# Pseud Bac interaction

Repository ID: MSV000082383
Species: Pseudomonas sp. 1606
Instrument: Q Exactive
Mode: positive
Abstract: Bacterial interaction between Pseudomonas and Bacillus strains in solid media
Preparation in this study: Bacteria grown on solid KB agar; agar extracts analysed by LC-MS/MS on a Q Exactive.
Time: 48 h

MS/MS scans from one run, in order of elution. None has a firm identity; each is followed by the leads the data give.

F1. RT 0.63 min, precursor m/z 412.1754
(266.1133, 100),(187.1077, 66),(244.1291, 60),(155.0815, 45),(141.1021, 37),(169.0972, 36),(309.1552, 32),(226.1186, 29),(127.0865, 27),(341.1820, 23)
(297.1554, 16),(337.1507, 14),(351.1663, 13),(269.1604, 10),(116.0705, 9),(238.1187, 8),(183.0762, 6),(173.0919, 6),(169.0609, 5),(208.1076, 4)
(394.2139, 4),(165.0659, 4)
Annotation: By mass alone: 173.0919 C7H13N2O3+, 169.0972 C8H13N2O2+, 169.0609 C7H9N2O3+, 155.0815 C7H11N2O2+, 141.1021 C7H13N2O+, 127.0865 C6H11N2O+, 116.0705 C5H10NO2+.

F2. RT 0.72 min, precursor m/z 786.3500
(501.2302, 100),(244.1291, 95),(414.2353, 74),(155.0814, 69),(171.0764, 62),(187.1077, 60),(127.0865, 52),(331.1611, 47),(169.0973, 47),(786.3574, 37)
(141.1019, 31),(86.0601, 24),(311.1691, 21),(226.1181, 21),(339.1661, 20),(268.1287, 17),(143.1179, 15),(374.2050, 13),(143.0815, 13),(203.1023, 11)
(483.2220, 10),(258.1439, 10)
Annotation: By mass alone: 171.0764 C7H11N2O3+, 169.0973 C8H13N2O2+, 155.0814 C7H11N2O2+, 143.1179 C7H15N2O+, 143.0815 C6H11N2O2+, 141.1019 C7H13N2O+, 127.0865 C6H11N2O+, 86.0601 C4H8NO+.

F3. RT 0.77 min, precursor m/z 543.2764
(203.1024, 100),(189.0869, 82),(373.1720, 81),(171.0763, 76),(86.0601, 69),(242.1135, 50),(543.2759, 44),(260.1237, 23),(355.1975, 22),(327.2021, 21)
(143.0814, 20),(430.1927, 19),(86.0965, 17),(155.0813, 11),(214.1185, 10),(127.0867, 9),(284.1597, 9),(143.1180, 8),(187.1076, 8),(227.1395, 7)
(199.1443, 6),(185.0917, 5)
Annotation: Best ion formula, uncertain: C23H39N6O9+. This scan alone may not settle the call.
Fragment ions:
- 543.2759 C23H39N6O9+ (precursor)
- 430.1927 C17H28N5O8+
- 373.1720 C15H25N4O7+
- 260.1237 C10H18N3O5+
- 242.1135 C10H16N3O4+
- 227.1395 C11H19N2O3+
- 214.1185 C9H16N3O3+
- 203.1024 C8H15N2O4+
- 199.1443 C10H19N2O2+
- 189.0869 C7H13N2O4+
- 187.1076 C8H15N2O3+
- 185.0917 C8H13N2O3+
- 171.0763 C7H11N2O3+
- 155.0813 C7H11N2O2+
- 143.1180 C7H15N2O+
- 143.0814 C6H11N2O2+
- 127.0867 C6H11N2O+
- 86.0965 C5H12N+
- 86.0601 C4H8NO+

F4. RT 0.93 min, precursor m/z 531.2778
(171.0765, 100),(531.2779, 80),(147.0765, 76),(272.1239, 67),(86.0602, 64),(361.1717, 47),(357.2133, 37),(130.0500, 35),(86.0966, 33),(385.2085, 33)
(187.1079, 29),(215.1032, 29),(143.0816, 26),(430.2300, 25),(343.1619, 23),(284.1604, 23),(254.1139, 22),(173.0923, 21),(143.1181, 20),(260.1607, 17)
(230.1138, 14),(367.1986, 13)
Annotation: Best ion formula, uncertain: C22H39N6O9+.
Fragment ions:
- 531.2779 C22H39N6O9+ (precursor)
- 430.2300 C18H32N5O7+
- 385.2085 C17H29N4O6+
- 367.1986 C17H27N4O5+
- 361.1717 C14H25N4O7+
- 343.1619 C14H23N4O6+
- 284.1604 C13H22N3O4+
- 272.1239 C11H18N3O5+
- 260.1607 C11H22N3O4+
- 254.1139 C11H16N3O4+
- 230.1138 C9H16N3O4+
- 187.1079 C8H15N2O3+
- 173.0923 C7H13N2O3+
- 171.0765 C7H11N2O3+
- 147.0765 C5H11N2O3+
- 143.1181 C7H15N2O+
- 143.0816 C6H11N2O2+
- 130.0500 C5H8NO3+
- 86.0966 C5H12N+
- 86.0602 C4H8NO+

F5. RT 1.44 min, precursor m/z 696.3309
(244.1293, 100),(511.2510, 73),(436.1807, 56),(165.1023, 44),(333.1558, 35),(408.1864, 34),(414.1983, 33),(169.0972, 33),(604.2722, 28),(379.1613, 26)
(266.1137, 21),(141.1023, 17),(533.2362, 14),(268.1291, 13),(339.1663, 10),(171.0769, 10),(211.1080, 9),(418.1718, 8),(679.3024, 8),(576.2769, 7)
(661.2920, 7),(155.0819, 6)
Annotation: Best ion formula, uncertain: C29H46N9O11+. This ion alone may not settle the call.
Fragment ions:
- 604.2722 C27H38N7O9+
- 576.2769 C26H38N7O8+
- 533.2362 C24H33N6O8+
- 511.2510 C22H35N6O8+
- 436.1807 C18H30NO11+
- 408.1864 C17H30NO10+
- 333.1558 C16H21N4O4+
- 268.1291 C12H18N3O4+
- 266.1137 C12H16N3O4+
- 244.1293 C10H18N3O4+
- 211.1080 C10H15N2O3+
- 171.0769 C7H11N2O3+
- 169.0972 C8H13N2O2+
- 165.1023 C9H13N2O+
- 155.0819 C7H11N2O2+
- 141.1023 C7H13N2O+

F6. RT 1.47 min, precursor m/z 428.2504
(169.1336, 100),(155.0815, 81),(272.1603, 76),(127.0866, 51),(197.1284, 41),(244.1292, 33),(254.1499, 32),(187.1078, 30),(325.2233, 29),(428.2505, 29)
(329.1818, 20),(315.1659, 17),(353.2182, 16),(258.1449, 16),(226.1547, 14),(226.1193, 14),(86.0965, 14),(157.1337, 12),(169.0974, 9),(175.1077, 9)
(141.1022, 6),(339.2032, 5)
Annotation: C19H34N5O6+; most likely C19H33N5O6 as [M+H]+. No structure assigned.
Candidates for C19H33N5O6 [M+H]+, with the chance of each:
- CC(C)C(N)C(=O)N1CCCC1C(=O)NCC(=O)NC(C(=O)NCC(=O)O)C(C)C, p=0.10
- other, p=0.90
Fragment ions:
- 428.2505 C19H34N5O6+ (precursor)
- 353.2182 C17H29N4O4+
- 339.2032 C16H27N4O4+
- 329.1818 C14H25N4O5+
- 325.2233 C16H29N4O3+
- 315.1659 C13H23N4O5+
- 272.1603 C12H22N3O4+
- 258.1449 C11H20N3O4+
- 254.1499 C12H20N3O3+
- 244.1292 C10H18N3O4+
- 226.1547 C11H20N3O2+
- 226.1193 C10H16N3O3+
- 197.1284 C10H17N2O2+
- 187.1078 C8H15N2O3+
- 175.1077 C7H15N2O3+
- 169.1336 C9H17N2O+
- 169.0974 C8H13N2O2+
- 157.1337 C8H17N2O+
- 155.0815 C7H11N2O2+
- 141.1022 C7H13N2O+
- 127.0866 C6H11N2O+
- 86.0965 C5H12N+

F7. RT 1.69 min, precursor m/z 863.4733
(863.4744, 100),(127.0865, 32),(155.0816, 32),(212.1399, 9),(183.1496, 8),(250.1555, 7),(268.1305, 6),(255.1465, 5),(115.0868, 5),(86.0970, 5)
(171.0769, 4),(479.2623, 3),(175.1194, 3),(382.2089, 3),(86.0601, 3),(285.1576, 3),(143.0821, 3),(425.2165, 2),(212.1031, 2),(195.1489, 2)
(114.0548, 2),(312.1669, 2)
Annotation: Best ion formula, uncertain: C38H63N12O11+.
Fragment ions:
- 863.4744 C38H63N12O11+ (precursor)
- 312.1669 C13H22N5O4+
- 285.1576 C13H17N8+
- 268.1305 C13H14N7+
- 255.1465 C13H21NO4+•
- 250.1555 C13H20N3O2+
- 212.1399 C10H18N3O2+
- 212.1031 C9H14N3O3+
- 195.1489 C11H19N2O+
- 183.1496 C10H19N2O+
- 175.1194 C6H15N4O2+
- 171.0769 C7H11N2O3+
- 155.0816 C7H11N2O2+
- 143.0821 C6H11N2O2+
- 127.0865 C6H11N2O+
- 115.0868 C5H11N2O+
- 114.0548 C5H8NO2+
- 86.0970 C5H12N+
- 86.0601 C4H8NO+

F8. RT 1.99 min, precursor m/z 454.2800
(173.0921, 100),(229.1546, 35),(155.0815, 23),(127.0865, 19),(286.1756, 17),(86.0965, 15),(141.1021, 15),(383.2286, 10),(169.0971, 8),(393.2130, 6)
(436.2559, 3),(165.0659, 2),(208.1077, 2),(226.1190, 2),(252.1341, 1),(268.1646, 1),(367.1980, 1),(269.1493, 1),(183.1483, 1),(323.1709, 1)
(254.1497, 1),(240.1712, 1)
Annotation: By mass alone: 173.0921 C7H13N2O3+, 169.0971 C8H13N2O2+, 155.0815 C7H11N2O2+, 141.1021 C7H13N2O+, 127.0865 C6H11N2O+, 86.0965 C5H12N+.
